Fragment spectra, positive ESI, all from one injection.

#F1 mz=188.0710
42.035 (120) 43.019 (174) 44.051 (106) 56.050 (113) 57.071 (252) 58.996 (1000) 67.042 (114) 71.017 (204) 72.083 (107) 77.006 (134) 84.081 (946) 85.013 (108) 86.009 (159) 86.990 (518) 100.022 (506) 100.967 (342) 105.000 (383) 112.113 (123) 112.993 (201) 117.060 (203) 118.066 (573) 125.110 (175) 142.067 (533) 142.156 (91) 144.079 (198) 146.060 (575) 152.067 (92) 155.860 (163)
Mass differences fit C2H2O to 146.060. By mass alone: 56.050 C3H6N+. No formula scored well. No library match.

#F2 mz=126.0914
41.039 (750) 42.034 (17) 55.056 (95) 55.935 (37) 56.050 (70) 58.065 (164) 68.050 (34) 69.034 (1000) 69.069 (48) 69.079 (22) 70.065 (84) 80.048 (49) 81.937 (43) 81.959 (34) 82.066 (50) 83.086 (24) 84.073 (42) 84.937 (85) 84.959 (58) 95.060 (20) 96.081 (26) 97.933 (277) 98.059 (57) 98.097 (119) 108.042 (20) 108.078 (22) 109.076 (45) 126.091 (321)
Tentative composition C7H12NO+. The call may need more than this one scan. Estimated probability 0.84.
Peak assignments: 126.091 = precursor | 98.059 = C5H8NO+ loss of C2H4 | 70.065 = C4H8N+ loss of C3H4O | 69.034 = C4H5O+ loss of C3H7N | 58.065 = C3H8N+ loss of C4H4O | 56.050 = C3H6N+ loss of C4H6O | 41.039 = C3H5+ loss of C4H7NO

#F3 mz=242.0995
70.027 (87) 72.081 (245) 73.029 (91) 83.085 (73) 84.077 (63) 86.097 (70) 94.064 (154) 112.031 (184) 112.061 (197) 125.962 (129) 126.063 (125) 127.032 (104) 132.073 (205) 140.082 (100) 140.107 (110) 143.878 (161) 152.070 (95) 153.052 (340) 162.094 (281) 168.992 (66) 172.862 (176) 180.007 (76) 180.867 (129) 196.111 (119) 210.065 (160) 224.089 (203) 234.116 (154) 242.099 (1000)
Mass differences fit H2O to 224.089. By mass alone: 140.107 C8H14NO+, 140.082 C6H10N3O+, 83.085 C6H11+, 73.029 C3H5O2+, 72.081 C4H10N+. No formula scored well. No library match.

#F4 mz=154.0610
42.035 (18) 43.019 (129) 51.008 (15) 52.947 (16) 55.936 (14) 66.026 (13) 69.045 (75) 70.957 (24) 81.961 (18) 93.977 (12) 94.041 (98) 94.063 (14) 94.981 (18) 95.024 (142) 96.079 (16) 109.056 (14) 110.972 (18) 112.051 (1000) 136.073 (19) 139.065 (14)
Tentative composition C6H8N3O2+. The call may need more than this one scan. Estimated probability 0.84.
Ranked candidates for C6H7N3O2 [M+H]+: N-(2-oxo-1H-pyrimidin-6-yl)acetamide, CC(=O)Nc1ccnc(=O)[nH]1 27% | none of these 73%
Peak assignments: 112.051 = C4H6N3O+ loss of C2H2O | 95.024 = C4H3N2O+ loss of C2H5NO | 94.041 = C4H4N3+ loss of C2H4O2 | 69.045 = C3H5N2+ loss of C3H3NO2

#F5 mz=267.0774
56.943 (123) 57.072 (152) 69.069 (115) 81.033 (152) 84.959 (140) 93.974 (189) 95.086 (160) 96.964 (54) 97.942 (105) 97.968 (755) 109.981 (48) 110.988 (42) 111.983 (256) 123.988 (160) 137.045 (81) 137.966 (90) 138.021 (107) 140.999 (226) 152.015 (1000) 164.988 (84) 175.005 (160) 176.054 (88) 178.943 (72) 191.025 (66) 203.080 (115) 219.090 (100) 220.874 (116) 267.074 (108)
By mass alone: 95.086 C7H11+, 69.069 C5H9+. No formula scored well. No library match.

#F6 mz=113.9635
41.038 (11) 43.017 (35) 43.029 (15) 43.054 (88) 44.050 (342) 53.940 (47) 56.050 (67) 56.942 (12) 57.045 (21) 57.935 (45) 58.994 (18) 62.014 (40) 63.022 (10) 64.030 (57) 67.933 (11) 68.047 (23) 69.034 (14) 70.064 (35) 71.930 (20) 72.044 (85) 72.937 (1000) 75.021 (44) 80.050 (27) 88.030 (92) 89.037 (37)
No formula scored well. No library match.

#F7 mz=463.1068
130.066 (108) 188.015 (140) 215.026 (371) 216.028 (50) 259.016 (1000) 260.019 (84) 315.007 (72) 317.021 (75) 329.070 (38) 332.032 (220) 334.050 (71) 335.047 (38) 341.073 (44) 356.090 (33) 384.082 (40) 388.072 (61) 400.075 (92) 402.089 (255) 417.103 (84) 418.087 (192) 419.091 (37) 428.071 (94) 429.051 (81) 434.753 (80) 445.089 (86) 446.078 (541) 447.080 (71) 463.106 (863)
Ranked ion formulas (unconfirmed): C23H19N4O5S+, score 0.72. Assuming C23H19N4O5S+: assigned ions: 446.078 C23H16N3O5S+, 428.071 C23H14N3O4S+, 402.089 C22H16N3O3S+, 400.075 C22H14N3O3S+, 388.072 C21H14N3O3S+, 341.073 C21H13N2OS+, 259.016 C12H7N2O3S+, 215.026 C11H7N2OS+, 130.066 C9H8N+. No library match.

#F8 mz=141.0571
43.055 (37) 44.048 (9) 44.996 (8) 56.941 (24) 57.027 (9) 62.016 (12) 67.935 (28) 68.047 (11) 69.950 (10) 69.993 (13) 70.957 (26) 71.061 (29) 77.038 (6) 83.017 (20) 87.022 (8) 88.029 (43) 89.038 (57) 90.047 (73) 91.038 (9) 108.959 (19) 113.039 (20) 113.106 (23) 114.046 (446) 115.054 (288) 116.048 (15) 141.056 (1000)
Mass differences fit HCN to 114.046. No formula scored well. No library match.

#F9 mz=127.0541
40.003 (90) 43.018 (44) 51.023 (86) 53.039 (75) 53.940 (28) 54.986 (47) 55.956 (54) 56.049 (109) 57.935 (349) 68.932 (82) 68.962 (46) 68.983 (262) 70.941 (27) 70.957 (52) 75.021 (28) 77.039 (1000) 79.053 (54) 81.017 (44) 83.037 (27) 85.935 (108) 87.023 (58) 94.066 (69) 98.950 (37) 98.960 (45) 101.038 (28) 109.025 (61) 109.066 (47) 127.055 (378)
Tentative composition C10H7+. Estimated probability 0.67.
Peak assignments: 127.055 = precursor | 77.039 = C6H5+ loss of C4H2 | 51.023 = C4H3+ loss of C6H4

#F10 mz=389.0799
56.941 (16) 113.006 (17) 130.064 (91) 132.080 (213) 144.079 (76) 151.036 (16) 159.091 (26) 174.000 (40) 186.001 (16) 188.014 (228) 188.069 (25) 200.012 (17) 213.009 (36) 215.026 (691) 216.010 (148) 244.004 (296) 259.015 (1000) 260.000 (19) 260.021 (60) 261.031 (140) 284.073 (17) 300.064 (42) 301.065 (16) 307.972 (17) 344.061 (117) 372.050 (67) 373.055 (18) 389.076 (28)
Reads as iron adduct ion (FeC17H21N2O5+). Estimated probability 0.66.

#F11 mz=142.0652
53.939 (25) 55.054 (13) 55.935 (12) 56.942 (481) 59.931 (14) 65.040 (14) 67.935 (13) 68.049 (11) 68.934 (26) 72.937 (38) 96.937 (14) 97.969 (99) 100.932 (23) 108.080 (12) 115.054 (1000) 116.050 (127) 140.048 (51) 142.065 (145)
Tentative composition C10H8N+. The call may need more than this one scan. Estimated probability 0.77.
Ranked candidates for C10H7N [M+H]+: 3H-indene-5-carbonitrile, N#Cc1ccc2c(c1)CC=C2 11% | 3H-indene-4-carbonitrile, N#Cc1cccc2c1CC=C2 5% | none of these 84%
Peak assignments: 142.065 = precursor | 116.050 = C8H6N+ loss of C2H2 | 115.054 = C9H7+ loss of HCN

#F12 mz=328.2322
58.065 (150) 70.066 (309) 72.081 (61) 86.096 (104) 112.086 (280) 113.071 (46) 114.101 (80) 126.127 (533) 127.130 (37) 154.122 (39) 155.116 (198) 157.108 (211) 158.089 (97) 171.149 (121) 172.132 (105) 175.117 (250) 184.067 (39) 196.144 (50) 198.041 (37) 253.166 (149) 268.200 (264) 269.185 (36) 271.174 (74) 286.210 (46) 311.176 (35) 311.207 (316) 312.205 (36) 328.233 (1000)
By mass alone: 171.149 C9H19N2O+, 157.108 C6H13N4O+, 126.127 C8H16N+, 113.071 C5H9N2O+, 112.086 C5H10N3+, 86.096 C5H12N+, 70.066 C4H8N+, 58.065 C3H8N+. No formula scored well. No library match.

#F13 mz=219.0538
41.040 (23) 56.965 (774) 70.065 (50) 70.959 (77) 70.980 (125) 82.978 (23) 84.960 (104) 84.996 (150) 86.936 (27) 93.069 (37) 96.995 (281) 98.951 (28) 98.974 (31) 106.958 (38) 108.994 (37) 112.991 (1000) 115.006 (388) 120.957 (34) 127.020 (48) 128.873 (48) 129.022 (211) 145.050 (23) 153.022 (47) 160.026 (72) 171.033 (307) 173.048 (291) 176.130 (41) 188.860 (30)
Reads as calcium adduct ion (CaC7H15O5+). Estimated probability 0.93.

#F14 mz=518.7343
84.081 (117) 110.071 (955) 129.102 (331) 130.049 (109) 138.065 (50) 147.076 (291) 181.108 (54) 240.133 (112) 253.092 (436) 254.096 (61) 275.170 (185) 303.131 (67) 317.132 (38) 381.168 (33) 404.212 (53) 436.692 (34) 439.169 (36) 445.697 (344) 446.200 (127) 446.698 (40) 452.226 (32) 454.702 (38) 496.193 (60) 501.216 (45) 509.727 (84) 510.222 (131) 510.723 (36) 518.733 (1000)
By mass alone: 147.076 C5H11N2O3+, 130.049 C5H8NO3+, 129.102 C6H13N2O+, 110.071 C5H8N3+, 84.081 C5H10N+. No formula scored well. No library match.

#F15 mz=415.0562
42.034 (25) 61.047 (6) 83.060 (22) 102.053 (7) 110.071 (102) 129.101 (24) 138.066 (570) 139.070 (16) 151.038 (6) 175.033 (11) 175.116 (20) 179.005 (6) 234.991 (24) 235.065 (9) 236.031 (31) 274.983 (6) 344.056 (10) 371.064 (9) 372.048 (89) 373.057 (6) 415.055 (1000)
By mass alone: 138.066 C6H8N3O+, 110.071 C5H8N3+. No formula scored well. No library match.

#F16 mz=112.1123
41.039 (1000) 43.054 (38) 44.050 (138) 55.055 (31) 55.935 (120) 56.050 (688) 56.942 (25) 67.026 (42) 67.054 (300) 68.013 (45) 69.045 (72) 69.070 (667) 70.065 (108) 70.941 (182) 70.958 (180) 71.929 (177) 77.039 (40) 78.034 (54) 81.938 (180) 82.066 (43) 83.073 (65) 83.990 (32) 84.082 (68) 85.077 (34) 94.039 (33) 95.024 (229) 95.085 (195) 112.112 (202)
C7H14N+; most likely C7H13N as [M+H]+. No structure assigned. Estimated probability 0.90.
Peak assignments: 112.112 = precursor | 95.085 = C7H11+ loss of NH3 | 84.082 = C5H10N+ loss of C2H4 | 82.066 = C5H8N+ loss of C2H6 | 70.065 = C4H8N+ loss of C3H6 | 69.070 = C5H9+ loss of C2H5N | 67.054 = C5H7+ loss of C2H7N | 56.050 = C3H6N+ loss of C4H8 | 44.050 = C2H6N+ loss of C5H8 | 41.039 = C3H5+ loss of C4H9N

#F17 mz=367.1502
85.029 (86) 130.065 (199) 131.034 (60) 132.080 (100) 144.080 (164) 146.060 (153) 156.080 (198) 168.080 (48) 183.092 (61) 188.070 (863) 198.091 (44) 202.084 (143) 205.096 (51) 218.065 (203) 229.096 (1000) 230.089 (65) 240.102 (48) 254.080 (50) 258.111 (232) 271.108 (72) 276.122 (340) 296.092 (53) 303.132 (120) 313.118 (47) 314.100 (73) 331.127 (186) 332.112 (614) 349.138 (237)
[M+H]+ of C17H22N2O7; probably 1-beta-D-Glucopyranosyl-L-tryptophan, NC(Cc1cn(C2OC(CO)C(O)C(O)C2O)c2ccccc12)C(=O)O or a near isomer. Estimated probability 0.85.
Ranked candidates for C17H22N2O7 [M+H]+: Tryptophan 2-C-mannoside, NC(Cc1c(C2OC(CO)C(O)C(O)C2O)[nH]c2ccccc12)C(=O)O 30% | 1-beta-D-Glucopyranosyl-L-tryptophan, NC(Cc1cn(C2OC(CO)C(O)C(O)C2O)c2ccccc12)C(=O)O 22% | O=C(O)C1Cc2c([nH]c3ccccc23)C(C(O)C(O)C(O)C(O)CO)N1 3% | none of these 45%
Peak assignments: 349.138 = C17H21N2O6+ loss of H2O | 332.112 = C17H18NO6+ loss of H2O + NH3 | 331.127 = C17H19N2O5+ loss of 2 H2O | 313.118 = C17H17N2O4+ loss of 3 H2O | 303.132 = C16H19N2O4+ loss of CH2O2 + H2O | 296.092 = C17H14NO4+ loss of H9NO3 | 276.122 = C15H18NO4+ loss of C2H5NO3 | 271.108 = C15H15N2O3+ loss of C2H8O4 | 258.111 = C15H16NO3+ loss of C2H7NO4 | 254.080 = C15H12NO3+ loss of C2H11NO4 | 229.096 = C13H13N2O2+ loss of C4H10O5 | 218.065 = C8H12NO6+ loss of C9H11NO | 205.096 = C11H13N2O2+ loss of C6H10O5 | 198.091 = C13H12NO+ loss of C4H11NO6 | 188.070 = C11H10NO2+ loss of C6H13NO5 | 168.080 = C12H10N+ loss of C5H13NO7 | 156.080 = C11H10N+ | 146.060 = C9H8NO+ | 144.080 = C10H10N+ | 132.080 = C9H10N+ | 131.034 = C5H7O4+ | 130.065 = C9H8N+ | 85.029 = C4H5O2+

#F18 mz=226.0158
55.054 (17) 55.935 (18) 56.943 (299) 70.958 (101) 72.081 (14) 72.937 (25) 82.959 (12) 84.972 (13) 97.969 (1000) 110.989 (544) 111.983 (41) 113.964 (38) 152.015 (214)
Likely inorganic or metal-containing ion. Estimated probability 0.80.

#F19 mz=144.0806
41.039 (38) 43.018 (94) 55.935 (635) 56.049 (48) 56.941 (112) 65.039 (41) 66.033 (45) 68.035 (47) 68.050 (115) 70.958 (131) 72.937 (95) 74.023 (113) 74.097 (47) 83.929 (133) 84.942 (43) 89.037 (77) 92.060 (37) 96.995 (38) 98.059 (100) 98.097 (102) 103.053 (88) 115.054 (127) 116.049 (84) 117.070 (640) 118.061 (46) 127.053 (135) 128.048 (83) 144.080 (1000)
The ion is C10H10N+.

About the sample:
Organism or sample type: Homo sapiens
Acquired on: 6545 Q-TOF LC/MS
Study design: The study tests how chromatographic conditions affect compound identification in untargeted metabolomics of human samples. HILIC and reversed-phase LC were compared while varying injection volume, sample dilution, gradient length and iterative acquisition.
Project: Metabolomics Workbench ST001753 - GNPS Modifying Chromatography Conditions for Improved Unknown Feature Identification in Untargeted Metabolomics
